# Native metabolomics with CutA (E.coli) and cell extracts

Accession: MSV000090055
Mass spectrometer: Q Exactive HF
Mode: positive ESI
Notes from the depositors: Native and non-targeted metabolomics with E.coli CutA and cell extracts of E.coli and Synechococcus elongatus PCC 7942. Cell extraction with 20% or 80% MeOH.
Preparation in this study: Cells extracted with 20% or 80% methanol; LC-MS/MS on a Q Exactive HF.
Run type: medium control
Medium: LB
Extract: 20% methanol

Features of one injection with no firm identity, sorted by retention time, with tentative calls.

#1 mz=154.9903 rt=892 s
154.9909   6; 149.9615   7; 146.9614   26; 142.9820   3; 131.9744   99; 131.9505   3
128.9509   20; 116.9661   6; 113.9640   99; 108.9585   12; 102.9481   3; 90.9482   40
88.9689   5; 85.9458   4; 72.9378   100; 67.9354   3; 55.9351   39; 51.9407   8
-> Reads as inorganic or metal-containing ion.

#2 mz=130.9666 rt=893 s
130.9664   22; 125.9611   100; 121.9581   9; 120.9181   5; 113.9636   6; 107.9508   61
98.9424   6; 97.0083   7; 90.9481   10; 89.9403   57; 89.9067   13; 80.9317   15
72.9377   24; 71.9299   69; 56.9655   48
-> Reads as inorganic or metal-containing ion.

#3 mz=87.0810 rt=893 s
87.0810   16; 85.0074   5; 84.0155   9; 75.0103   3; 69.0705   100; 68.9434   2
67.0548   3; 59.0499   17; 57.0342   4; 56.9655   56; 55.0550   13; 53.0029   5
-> Neutral losses: H2O to 69.0705, C2H4 to 59.0499, CH4O to 55.0550. Likely formula C5H10O ([M+H]+, ion C5H11O+).
Ranked candidates for C5H10O [M+H]+: Pentanal, CCCCC=O 20%; Cyclopentanol, OC1CCCC1 6%; 1-Penten-3-ol, C=CC(O)CC 5%; Tetrahydropyran, C1CCOCC1 5%; other 64%

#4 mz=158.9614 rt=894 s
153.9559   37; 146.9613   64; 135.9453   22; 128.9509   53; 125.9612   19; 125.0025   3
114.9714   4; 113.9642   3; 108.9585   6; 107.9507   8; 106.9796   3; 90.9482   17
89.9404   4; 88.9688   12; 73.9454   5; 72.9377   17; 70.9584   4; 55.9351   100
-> Reads as inorganic or metal-containing ion.

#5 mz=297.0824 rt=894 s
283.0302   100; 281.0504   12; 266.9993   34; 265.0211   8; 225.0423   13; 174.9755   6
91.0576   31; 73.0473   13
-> Reads as iron adduct ion (FeC10H25O4S+).

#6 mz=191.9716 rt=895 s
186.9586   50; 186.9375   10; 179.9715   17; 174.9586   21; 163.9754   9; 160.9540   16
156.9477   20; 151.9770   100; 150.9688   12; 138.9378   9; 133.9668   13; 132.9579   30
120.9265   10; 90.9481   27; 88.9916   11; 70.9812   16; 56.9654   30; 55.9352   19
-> Reads as inorganic or metal-containing ion.

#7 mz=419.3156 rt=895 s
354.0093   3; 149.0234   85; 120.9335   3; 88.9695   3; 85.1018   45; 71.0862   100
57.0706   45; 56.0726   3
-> Small ions: 149.0234 C8H5O3+, 85.1018 C6H13+. Often a marker: 149.0234 (phthalate); isomers are possible.

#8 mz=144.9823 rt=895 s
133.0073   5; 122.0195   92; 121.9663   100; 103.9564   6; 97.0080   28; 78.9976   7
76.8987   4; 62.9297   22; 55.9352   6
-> Reads as inorganic or metal-containing ion. A better scan would help confirm this.
